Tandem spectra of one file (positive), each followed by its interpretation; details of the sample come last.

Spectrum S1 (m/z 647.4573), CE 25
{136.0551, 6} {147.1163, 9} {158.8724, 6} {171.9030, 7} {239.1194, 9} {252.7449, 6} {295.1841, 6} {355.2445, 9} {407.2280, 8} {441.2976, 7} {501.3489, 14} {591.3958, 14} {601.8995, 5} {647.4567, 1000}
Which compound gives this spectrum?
Ion formula probably C42H64O3P+. RT 24.1 min.

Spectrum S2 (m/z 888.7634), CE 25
{105.8839, 89} {109.1009, 170}(C8H13+) {120.8550, 108} {225.8427, 95} {301.2700, 94} {353.9885, 103} {378.1909, 118} {382.3096, 96}(C26H40NO+) {397.3803, 1000}(C29H49+) {398.3844, 157} {419.3053, 122} {825.0562, 116} {838.4019, 92} {848.0929, 94} {851.6859, 108} {888.7660, 136}(precursor)
Which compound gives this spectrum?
[M+NH4]+ of C55H98O7; probably CCCCCCCCCCCCCCCCCCCC(=O)OCC1OC(OC2CCC3(C)C(=CCC4C3CCC3(C)C(C(C)CCC(CC)C(C)C)CCC43)C2)C(O)C(O)C1O or a near isomer. (p = 0.89). RT 24.5 min.
Ranked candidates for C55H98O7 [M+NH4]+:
CCCCCCCCCCCCCCCCCCCC(=O)OCC1OC(OC2CCC3(C)C(=CCC4C3CCC3(C)C(C(C)CCC(CC)C(C)C)CCC43)C2)C(O)C(O)C1O: 0.31
CCCCCCCCCCCCCCCCCCCC(=O)OC1C(CO)OC(OC2CCC3(C)C(=CCC4C3CCC3(C)C(C(C)CCC(CC)C(C)C)CCC43)C2)C(O)C1O: 0.22
something else: 0.47

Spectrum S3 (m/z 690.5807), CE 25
{109.1006, 280}(C8H13+) {121.1005, 144}(C9H13+) {123.1166, 254}(C9H15+) {135.1162, 211}(C10H15+) {137.1320, 326}(C10H17+) {149.1319, 362}(C11H17+) {151.0750, 289}(C9H11O2+) {153.0907, 151}(C9H13O2+) {163.1479, 319}(C12H19+) {173.0960, 81}(C12H13O+) {175.1110, 83}(C12H15O+) {177.0911, 278} {177.1638, 158}(C13H21+) {185.0969, 106} {187.1109, 87}(C13H15O+) {191.1059, 416}(C12H15O2+) {191.1791, 554}(C14H23+) {193.1214, 88}(C12H17O2+) {201.1267, 92}(C14H17O+) {203.1063, 187}(C13H15O2+) {205.1216, 238}(C13H17O2+) {205.1942, 332}(C15H25+) {217.1194, 84} {219.1376, 370}(C14H19O2+) {247.1679, 94}(C16H23O2+) {247.2411, 173}(C18H31+) {261.2210, 166} {263.2373, 120} {329.2100, 123}(C21H29O3+) {395.2855, 79} {413.3044, 518} {453.3354, 328}(C30H45O3+) {467.3547, 76} {481.3694, 117} {673.5541, 1000}(C46H73O3+ loss of NH3) {690.5780, 208}(precursor)
What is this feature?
C46H76NO3+; most likely C46H72O3 as [M+NH4]+. No structure assigned. (p = 0.80). RT 24.7 min.
Ranked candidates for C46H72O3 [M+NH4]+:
CCCCCC=CCC=CCCCCCCCC(=O)Oc1cc2c(c(C)c1C)OC(C)(CCC=C(C)CCC=C(C)CCC=C(C)C)CC2 (in silico): 0.11
CCCCCC=CCC=CCCCCCCCC(=O)Oc1cc(C)c2c(c1C)CCC(C)(CCC=C(C)CCC=C(C)CCC=C(C)C)O2 (in silico): 0.04
something else: 0.85

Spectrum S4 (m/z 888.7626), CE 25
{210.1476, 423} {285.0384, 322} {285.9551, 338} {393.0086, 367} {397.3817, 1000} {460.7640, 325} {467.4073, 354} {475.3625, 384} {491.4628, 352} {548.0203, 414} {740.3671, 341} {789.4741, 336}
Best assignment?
Ion formula probably C55H102NO7+. This scan alone may not settle the call. RT 24.4 min.

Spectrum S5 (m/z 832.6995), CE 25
{229.9090, 188} {263.8659, 174} {397.3808, 1000}(C29H49+) {406.7401, 193} {417.8809, 188}
Best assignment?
Tentatively Sitoindoside I, CCCCCCCCCCCCCCCC(=O)OCC1OC(OC2CCC3(C)C(=CCC4C3CCC3(C)C(C(C)CCC(CC)C(C)C)CCC43)C2)C(O)C(O)C1O or a related isomer (C51H90O7, [M+NH4]+). This scan alone may not settle the call. (p = 0.53). RT 23.6 min.
Ranked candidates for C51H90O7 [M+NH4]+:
Sitoindoside I, CCCCCCCCCCCCCCCC(=O)OCC1OC(OC2CCC3(C)C(=CCC4C3CCC3(C)C(C(C)CCC(CC)C(C)C)CCC43)C2)C(O)C(O)C1O: 0.53
something else: 0.47

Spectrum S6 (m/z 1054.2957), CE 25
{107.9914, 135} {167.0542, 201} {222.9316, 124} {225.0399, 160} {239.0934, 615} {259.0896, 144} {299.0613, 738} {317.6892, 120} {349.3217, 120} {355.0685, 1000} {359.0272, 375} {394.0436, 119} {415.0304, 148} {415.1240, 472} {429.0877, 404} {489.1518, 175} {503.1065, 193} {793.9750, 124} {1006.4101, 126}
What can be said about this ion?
Likely siloxane background ion. (p = 0.95). RT 24.3 min.

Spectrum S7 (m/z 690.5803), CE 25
{109.1006, 425}(C8H13+) {121.1008, 130}(C9H13+) {123.1166, 374}(C9H15+) {135.0795, 111}(C9H11O+) {135.1163, 271}(C10H15+) {137.1320, 424}(C10H17+) {149.1321, 489}(C11H17+) {151.0750, 277}(C9H11O2+) {153.0902, 215}(C9H13O2+) {163.1478, 438}(C12H19+) {173.0958, 105}(C12H13O+) {177.0907, 334}(C11H13O2+) {177.1633, 231}(C13H21+) {185.0956, 116}(C13H13O+) {187.1114, 135}(C13H15O+) {189.1270, 132}(C13H17O+) {191.1061, 512}(C12H15O2+) {191.1791, 691}(C14H23+) {203.1064, 288}(C13H15O2+) {205.1219, 267}(C13H17O2+) {205.1947, 438}(C15H25+) {217.1229, 119} {219.1375, 427}(C14H19O2+) {245.2251, 107}(C18H29+) {247.1677, 114}(C16H23O2+) {247.2415, 241}(C18H31+) {261.1859, 91} {261.2216, 247} {329.2110, 127} {395.2927, 128}(C27H39O2+) {411.3218, 115} {413.3045, 595} {453.3356, 485} {481.3665, 252}(C32H49O3+) {673.5526, 1000}(C46H73O3+ loss of NH3) {690.5801, 192}(precursor)
What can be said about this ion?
C46H76NO3+; most likely C46H72O3 as [M+NH4]+. No structure assigned. Likely class: Prenol lipids. (p = 0.81). RT 24.6 min.
Ranked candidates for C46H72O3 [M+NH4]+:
CCCCCC=CCC=CCCCCCCCC(=O)Oc1cc2c(c(C)c1C)OC(C)(CCC=C(C)CCC=C(C)CCC=C(C)C)CC2 (in silico): 0.11
CCCCCC=CCC=CCCCCCCCC(=O)Oc1cc(C)c2c(c1C)CCC(C)(CCC=C(C)CCC=C(C)CCC=C(C)C)O2 (in silico): 0.04
something else: 0.85

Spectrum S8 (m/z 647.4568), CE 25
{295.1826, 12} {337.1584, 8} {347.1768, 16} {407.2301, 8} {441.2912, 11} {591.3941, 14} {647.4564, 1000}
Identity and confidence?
C42H64O3P+; most likely C42H63O3P as [M+H]+. No structure assigned. RT 24.2 min.

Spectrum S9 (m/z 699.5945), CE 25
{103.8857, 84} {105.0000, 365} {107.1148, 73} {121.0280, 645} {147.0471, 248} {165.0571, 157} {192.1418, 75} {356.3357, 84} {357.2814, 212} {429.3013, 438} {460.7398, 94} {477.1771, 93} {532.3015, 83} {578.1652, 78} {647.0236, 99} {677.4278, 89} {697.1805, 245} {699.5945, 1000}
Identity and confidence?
Ranked ion formulas (unconfirmed): C42H83O5S+, score 0.11. RT 24.1 min.

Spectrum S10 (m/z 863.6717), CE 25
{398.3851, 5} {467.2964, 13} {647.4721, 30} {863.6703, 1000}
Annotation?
Composition C53H92NaO7+; not identified further. Another ion of the same compound would help confirm this. RT 23.7 min.

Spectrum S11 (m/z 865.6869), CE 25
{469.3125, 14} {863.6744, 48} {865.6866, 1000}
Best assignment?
Ion formula probably C53H94NaO7+. Another ion of the same compound would help confirm this. RT 24.4 min.

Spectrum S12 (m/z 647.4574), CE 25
{239.1189, 6} {295.1821, 9} {347.1758, 14}(C20H28O3P+) {407.2345, 9} {441.2907, 13} {501.3473, 9}(C31H50O3P+) {591.3949, 15}(C38H56O3P+ loss of C4H8) {647.4578, 1000}(precursor)
What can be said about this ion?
C42H64O3P+; most likely C42H63O3P as [M+H]+. No structure assigned. (p = 0.83). RT 23.7 min.

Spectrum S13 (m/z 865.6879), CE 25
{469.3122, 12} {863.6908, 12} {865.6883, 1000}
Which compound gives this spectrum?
Tentatively CCCCCCCCCCCCCCCCCC(=O)OCC1OC(OC2CCC3(C)C(=CCC4C3CCC3(C)C(C(C)CCC(CC)C(C)C)CCC43)C2)C(O)C(O)C1O or a related isomer (C53H94O7, [M+Na]+). (p = 0.58). RT 24.5 min.
Ranked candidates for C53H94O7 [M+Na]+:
CCCCCCCCCCCCCCCCCC(=O)OCC1OC(OC2CCC3(C)C(=CCC4C3CCC3(C)C(C(C)CCC(CC)C(C)C)CCC43)C2)C(O)C(O)C1O: 0.19
something else: 0.81

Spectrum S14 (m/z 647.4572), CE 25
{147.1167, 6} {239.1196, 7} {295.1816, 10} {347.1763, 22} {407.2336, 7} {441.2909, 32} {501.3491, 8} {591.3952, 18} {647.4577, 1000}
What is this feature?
C42H64O3P+; most likely C42H63O3P as [M+H]+. No structure assigned. RT 23.7 min.

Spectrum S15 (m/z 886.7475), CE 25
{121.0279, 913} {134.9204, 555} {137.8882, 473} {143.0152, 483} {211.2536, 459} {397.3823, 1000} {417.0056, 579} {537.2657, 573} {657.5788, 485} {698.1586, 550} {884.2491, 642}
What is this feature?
Ion formula probably C55H100NO7+. Some main peaks are unassigned, so the spectrum may be mixed. RT 23.8 min.

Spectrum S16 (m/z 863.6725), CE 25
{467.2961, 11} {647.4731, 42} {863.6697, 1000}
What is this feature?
Composition C53H92NaO7+; not identified further. Another ion of the same compound would help confirm this. RT 23.8 min.

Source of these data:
Organism: Hevea brasiliensis
Mass spectrometer: Thermo LTQ XL
Study design: Latex lipidomes of six Hevea species and varieties were compared to find lipid differences that may underlie latex properties. H. brasiliensis was compared with related Hevea species, using three biological replicates per sample.
Material: latex
Method: positive mode, reversed phase C18
Strain: RRIM 600
Sample metadata: species: H. brasiliensis RRIM 600; chromatography: Reversed phase; CERI L-column3 C18 Metal-Free column (100 x 2mm, 2µm)
Project: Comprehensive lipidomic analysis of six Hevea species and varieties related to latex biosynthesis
